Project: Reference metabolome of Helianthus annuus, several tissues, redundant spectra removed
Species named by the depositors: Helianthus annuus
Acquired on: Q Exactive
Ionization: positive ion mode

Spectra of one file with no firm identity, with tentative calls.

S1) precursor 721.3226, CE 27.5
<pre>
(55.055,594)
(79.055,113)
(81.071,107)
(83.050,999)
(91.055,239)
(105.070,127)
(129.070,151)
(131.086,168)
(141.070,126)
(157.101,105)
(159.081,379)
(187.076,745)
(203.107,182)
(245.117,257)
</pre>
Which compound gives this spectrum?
Fragment formulas: 187.076 C12H11O2+, 83.050 C5H7O+. Tentative composition C40H49O12+.

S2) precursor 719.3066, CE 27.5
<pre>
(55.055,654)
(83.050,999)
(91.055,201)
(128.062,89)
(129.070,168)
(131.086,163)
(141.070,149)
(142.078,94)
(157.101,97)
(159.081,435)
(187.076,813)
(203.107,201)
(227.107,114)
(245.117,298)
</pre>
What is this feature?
Fragments: 187.076 C12H11O2+, 83.050 C5H7O+, 55.055 C4H7+. Tentative composition C40H47O12+.

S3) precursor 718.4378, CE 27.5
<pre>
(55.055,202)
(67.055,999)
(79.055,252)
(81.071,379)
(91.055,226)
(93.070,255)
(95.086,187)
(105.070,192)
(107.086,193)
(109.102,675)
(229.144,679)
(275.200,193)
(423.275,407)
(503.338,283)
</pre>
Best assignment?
Fragments: 423.275 C24H39O6+, 229.144 C12H21O4+, 109.102 C8H13+, 67.055 C5H7+. C36H64NO13+; most likely C36H60O13 as [M+NH4]+. No structure assigned.

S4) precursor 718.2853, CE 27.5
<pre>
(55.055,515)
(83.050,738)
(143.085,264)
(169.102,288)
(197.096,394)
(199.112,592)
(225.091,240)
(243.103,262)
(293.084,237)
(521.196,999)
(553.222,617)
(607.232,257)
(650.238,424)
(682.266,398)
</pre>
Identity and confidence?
Mass differences fit 2 H2O to 682.266. Fragments with one fitting formula: 169.102 C13H13+, 143.085 C11H11+, 83.050 C5H7O+.

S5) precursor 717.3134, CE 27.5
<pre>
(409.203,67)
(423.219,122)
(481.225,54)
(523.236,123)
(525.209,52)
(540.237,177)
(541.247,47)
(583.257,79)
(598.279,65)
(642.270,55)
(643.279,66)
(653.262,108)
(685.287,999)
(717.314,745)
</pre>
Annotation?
Candidate ion formulas, none certain: C38H45N4O10+, score 0.09.

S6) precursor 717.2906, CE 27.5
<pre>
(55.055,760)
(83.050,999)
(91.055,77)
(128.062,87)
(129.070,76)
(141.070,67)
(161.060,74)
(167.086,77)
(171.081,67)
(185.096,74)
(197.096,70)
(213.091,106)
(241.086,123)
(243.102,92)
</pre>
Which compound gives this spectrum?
Fragment formulas: 83.050 C5H7O+, 55.055 C4H7+. C40H45O12+; most likely C40H44O12 as [M+H]+. No structure assigned.
Ranked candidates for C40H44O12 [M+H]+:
C=C1C(=O)OC2C3OC(C)(C=CC4=C3CC(=O)C3(CC=CC5(C)CC(OC(=O)C(C)=CC)C6C(=C)C(=O)OC6C3O5)O4)CC(OC(=O)C(C)=CC)C12, p=0.07
C=C1C(=O)OC2C3OC(C)(C=CC4=C3CCC3(O4)C(=O)C=CC4(C)CC(OC(=O)C(C)=CC)C5C(=C)C(=O)OC5C3O4)CC(OC(=O)C(C)=CC)C12, p=0.05
something else, p=0.88

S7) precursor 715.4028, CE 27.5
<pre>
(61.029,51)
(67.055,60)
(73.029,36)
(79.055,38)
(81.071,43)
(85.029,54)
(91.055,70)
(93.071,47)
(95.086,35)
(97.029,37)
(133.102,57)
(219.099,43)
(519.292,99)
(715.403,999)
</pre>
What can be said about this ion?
Fragment formulas: 133.102 C10H13+, 93.071 C7H9+, 91.055 C7H7+, 85.029 C4H5O2+, 67.055 C5H7+, 61.029 C2H5O2+. C38H60NaO11+; most likely C38H60O11 as [M+Na]+. No structure assigned.

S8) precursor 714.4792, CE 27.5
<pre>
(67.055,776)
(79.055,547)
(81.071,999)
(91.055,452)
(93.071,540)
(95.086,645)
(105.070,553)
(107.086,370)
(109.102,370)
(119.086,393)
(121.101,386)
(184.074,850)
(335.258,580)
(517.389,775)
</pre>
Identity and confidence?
Fragments with one fitting formula: 121.101 C9H13+, 119.086 C9H11+, 107.086 C8H11+, 105.070 C8H9+, 95.086 C7H11+, 93.071 C7H9+, 91.055 C7H7+, 81.071 C6H9+.

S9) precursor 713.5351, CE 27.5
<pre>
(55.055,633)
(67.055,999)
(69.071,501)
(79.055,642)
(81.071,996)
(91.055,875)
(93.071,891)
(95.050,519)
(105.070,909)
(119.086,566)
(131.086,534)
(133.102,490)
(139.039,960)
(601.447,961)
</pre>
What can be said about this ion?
Fragments with one fitting formula: 139.039 C7H7O3+, 131.086 C10H11+, 119.086 C9H11+, 105.070 C8H9+, 93.071 C7H9+, 91.055 C7H7+, 81.071 C6H9+, 79.055 C6H7+.

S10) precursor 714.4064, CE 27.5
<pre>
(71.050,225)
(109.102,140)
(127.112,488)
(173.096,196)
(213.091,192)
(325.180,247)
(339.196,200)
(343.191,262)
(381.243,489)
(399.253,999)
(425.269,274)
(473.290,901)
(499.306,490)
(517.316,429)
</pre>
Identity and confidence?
Fragments: 517.316 C30H45O7+, 473.290 C28H41O6+, 399.253 C25H35O4+, 381.243 C25H33O3+, 343.191 C21H27O4+, 127.112 C8H15O+. Tentative composition C36H60NO13+.

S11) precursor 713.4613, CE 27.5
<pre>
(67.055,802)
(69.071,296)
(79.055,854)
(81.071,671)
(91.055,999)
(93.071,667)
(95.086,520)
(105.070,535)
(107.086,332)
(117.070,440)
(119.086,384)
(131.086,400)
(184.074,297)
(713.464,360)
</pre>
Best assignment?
Fragments with one fitting formula: 131.086 C10H11+, 117.070 C9H9+, 105.070 C8H9+, 95.086 C7H11+, 93.071 C7H9+, 91.055 C7H7+, 81.071 C6H9+, 79.055 C6H7+.

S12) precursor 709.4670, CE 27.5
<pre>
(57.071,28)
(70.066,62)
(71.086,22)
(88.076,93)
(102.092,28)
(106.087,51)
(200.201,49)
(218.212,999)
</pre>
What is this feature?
Fragments with one fitting formula: 106.087 C4H12NO2+, 88.076 C4H10NO+.

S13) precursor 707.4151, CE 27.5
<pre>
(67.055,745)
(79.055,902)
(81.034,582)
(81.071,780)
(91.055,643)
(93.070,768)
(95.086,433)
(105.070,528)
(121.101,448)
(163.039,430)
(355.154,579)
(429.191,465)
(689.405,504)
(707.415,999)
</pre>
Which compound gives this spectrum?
Mass differences fit H2O to 689.405. Fragments with one fitting formula: 121.101 C9H13+, 105.070 C8H9+, 95.086 C7H11+, 93.070 C7H9+, 91.055 C7H7+, 81.071 C6H9+, 81.034 C5H5O+, 79.055 C6H7+.

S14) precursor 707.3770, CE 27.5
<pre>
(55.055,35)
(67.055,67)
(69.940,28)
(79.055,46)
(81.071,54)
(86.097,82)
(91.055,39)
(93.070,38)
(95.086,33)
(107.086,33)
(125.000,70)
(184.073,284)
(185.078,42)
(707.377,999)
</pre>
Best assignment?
Fragments with one fitting formula: 107.086 C8H11+, 95.086 C7H11+, 93.070 C7H9+, 86.097 C5H12N+.

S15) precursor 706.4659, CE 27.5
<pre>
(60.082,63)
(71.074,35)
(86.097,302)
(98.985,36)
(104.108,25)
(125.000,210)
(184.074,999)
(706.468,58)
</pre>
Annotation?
Fragments: 184.074 C5H15NO4P+, 125.000 C2H6O4P+, 86.097 C5H12N+, 60.082 C3H10N+. Composition C36H69NO10P+; not identified further.
